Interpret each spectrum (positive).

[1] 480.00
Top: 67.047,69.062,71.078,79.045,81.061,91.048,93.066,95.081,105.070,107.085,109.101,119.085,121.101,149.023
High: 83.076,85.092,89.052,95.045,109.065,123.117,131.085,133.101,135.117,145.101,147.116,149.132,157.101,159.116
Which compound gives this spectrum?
Low-mass fragments fit 149.023 C8H5O3+, 119.085 C9H11+, 109.101 C8H13+, 107.085 C8H11+, 105.070 C8H9+. Commonly read as 149.023 (phthalate), though other structures fit. Observed at 18.9 min.

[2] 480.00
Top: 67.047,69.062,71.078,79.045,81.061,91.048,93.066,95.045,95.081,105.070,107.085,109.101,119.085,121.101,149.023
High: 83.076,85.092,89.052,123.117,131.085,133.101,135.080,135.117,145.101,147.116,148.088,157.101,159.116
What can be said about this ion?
Low-mass fragments fit 149.023 C8H5O3+, 119.085 C9H11+, 109.101 C8H13+, 107.085 C8H11+, 105.070 C8H9+. Commonly read as 149.023 (phthalate), though other structures fit. Observed at 18.9 min.

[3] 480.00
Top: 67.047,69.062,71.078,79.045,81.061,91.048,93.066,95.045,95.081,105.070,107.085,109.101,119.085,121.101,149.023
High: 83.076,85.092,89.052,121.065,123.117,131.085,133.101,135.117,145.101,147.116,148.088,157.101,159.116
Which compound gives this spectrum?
Low-mass fragments fit 149.023 C8H5O3+, 119.085 C9H11+, 109.101 C8H13+, 107.085 C8H11+, 105.070 C8H9+. Commonly read as 149.023 (phthalate), though other structures fit. Observed at 18.9 min.

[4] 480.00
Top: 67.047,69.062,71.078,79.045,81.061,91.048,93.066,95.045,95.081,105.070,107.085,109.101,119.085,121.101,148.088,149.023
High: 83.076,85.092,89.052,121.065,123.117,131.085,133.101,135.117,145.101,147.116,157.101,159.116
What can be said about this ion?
Low-mass fragments fit 149.023 C8H5O3+, 119.085 C9H11+, 109.101 C8H13+, 107.085 C8H11+, 105.070 C8H9+. Commonly read as 149.023 (phthalate), though other structures fit. Observed at 18.9 min.

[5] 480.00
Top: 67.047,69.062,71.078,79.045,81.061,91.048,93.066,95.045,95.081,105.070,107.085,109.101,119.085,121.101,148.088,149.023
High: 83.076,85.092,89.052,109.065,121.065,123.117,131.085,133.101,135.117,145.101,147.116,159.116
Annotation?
Low-mass fragments fit 149.023 C8H5O3+, 119.085 C9H11+, 109.101 C8H13+, 107.085 C8H11+, 105.070 C8H9+. Commonly read as 149.023 (phthalate), though other structures fit. Observed at 18.9 min.

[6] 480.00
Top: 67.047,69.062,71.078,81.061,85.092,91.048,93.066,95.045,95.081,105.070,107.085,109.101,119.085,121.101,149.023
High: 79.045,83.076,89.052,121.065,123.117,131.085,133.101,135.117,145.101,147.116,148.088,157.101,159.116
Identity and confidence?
Low-mass fragments fit 149.023 C8H5O3+, 119.085 C9H11+, 109.101 C8H13+, 107.085 C8H11+, 105.070 C8H9+. Commonly read as 149.023 (phthalate), though other structures fit. Observed at 18.9 min.

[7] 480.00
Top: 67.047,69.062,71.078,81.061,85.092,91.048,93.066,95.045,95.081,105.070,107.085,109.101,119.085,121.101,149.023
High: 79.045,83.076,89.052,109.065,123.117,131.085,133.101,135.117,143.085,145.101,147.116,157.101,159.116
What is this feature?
Low-mass fragments fit 149.023 C8H5O3+, 119.085 C9H11+, 109.101 C8H13+, 107.085 C8H11+, 105.070 C8H9+. Commonly read as 149.023 (phthalate), though other structures fit. Observed at 18.9 min.

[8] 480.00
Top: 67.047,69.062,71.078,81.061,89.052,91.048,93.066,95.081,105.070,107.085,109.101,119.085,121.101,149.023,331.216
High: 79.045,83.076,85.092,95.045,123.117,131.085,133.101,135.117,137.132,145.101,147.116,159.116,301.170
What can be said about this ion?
Low-mass fragments fit 149.023 C8H5O3+, 119.085 C9H11+, 109.101 C8H13+, 107.085 C8H11+, 105.070 C8H9+. Commonly read as 149.023 (phthalate), though other structures fit. Observed at 18.9 min.

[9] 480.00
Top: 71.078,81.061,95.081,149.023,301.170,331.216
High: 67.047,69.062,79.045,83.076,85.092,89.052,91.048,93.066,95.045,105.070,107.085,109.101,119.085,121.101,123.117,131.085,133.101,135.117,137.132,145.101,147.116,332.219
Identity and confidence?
Low-mass fragments fit 149.023 C8H5O3+, 119.085 C9H11+, 109.101 C8H13+, 107.085 C8H11+, 105.070 C8H9+. Commonly read as 149.023 (phthalate), though other structures fit. Observed at 18.9 min.

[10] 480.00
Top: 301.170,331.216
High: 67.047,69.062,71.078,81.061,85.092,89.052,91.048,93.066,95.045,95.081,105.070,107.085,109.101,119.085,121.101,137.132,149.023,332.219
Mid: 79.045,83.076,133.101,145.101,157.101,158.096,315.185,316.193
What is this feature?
Low-mass fragments fit 149.023 C8H5O3+, 119.085 C9H11+, 109.101 C8H13+, 107.085 C8H11+, 105.070 C8H9+. Commonly read as 149.023 (phthalate), though other structures fit. Observed at 18.9 min.

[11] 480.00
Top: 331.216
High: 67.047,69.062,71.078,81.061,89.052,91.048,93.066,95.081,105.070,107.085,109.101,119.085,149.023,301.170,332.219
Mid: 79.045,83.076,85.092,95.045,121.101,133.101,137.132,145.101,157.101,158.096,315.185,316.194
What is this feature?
Low-mass fragments fit 149.023 C8H5O3+, 119.085 C9H11+, 109.101 C8H13+, 107.085 C8H11+, 105.070 C8H9+. Commonly read as 149.023 (phthalate), though other structures fit. Observed at 19.0 min.

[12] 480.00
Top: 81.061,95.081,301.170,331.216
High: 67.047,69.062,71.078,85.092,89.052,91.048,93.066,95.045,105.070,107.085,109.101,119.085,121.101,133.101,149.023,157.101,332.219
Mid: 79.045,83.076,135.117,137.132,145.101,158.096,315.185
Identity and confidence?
Low-mass fragments fit 149.023 C8H5O3+, 119.085 C9H11+, 109.101 C8H13+, 107.085 C8H11+, 105.070 C8H9+. Commonly read as 149.023 (phthalate), though other structures fit. Observed at 19.0 min.

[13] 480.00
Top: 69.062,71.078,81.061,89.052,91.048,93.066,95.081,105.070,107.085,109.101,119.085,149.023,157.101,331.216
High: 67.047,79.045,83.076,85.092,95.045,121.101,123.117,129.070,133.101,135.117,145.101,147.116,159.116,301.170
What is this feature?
Low-mass fragments fit 149.023 C8H5O3+, 119.085 C9H11+, 109.101 C8H13+, 107.085 C8H11+, 105.070 C8H9+. Commonly read as 149.023 (phthalate), though other structures fit. Observed at 19.0 min.

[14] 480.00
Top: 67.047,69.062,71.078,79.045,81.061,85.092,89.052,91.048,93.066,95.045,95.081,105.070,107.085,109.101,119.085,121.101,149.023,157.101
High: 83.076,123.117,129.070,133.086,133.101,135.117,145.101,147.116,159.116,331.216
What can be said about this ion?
Low-mass fragments fit 149.023 C8H5O3+, 119.085 C9H11+, 109.101 C8H13+, 107.085 C8H11+, 105.070 C8H9+. Commonly read as 149.023 (phthalate), though other structures fit. Observed at 19.0 min.

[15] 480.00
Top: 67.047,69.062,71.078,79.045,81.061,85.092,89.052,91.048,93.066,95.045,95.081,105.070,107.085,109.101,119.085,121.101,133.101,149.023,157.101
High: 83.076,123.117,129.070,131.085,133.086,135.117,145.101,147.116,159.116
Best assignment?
Low-mass fragments fit 149.023 C8H5O3+, 119.085 C9H11+, 109.101 C8H13+, 107.085 C8H11+, 105.070 C8H9+. Commonly read as 149.023 (phthalate), though other structures fit. Observed at 19.0 min.

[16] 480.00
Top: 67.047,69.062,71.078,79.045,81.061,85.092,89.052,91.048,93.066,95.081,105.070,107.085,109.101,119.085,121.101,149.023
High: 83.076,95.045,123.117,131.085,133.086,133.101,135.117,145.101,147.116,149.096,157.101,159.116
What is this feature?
Low-mass fragments fit 149.023 C8H5O3+, 119.085 C9H11+, 109.101 C8H13+, 107.085 C8H11+, 105.070 C8H9+. Commonly read as 149.023 (phthalate), though other structures fit. Observed at 19.0 min.

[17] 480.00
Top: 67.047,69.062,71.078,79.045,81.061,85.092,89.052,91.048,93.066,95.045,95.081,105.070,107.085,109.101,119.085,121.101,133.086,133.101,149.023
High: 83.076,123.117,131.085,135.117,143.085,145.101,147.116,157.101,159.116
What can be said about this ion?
Low-mass fragments fit 149.023 C8H5O3+, 119.085 C9H11+, 109.101 C8H13+, 107.085 C8H11+, 105.070 C8H9+. Commonly read as 149.023 (phthalate), though other structures fit. Observed at 19.0 min.

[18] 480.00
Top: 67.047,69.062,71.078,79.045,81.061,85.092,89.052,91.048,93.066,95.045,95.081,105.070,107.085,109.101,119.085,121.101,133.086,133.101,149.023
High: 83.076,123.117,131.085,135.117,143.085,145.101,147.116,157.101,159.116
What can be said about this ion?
Low-mass fragments fit 149.023 C8H5O3+, 119.085 C9H11+, 109.101 C8H13+, 107.085 C8H11+, 105.070 C8H9+. Commonly read as 149.023 (phthalate), though other structures fit. Observed at 19.0 min.

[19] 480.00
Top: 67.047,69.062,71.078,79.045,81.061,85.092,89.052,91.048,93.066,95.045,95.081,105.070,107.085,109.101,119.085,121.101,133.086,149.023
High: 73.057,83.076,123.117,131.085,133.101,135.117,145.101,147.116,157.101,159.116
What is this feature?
Low-mass fragments fit 149.023 C8H5O3+, 119.085 C9H11+, 109.101 C8H13+, 107.085 C8H11+, 105.070 C8H9+. Commonly read as 149.023 (phthalate), though other structures fit. Observed at 19.0 min.

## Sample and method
Source given for the study: Water
Preparation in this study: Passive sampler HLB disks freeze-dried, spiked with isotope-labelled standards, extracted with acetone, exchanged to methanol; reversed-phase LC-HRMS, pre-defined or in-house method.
Material: river water passive sampler extract
Method: in-house method, reversed-phase LC-HRMS
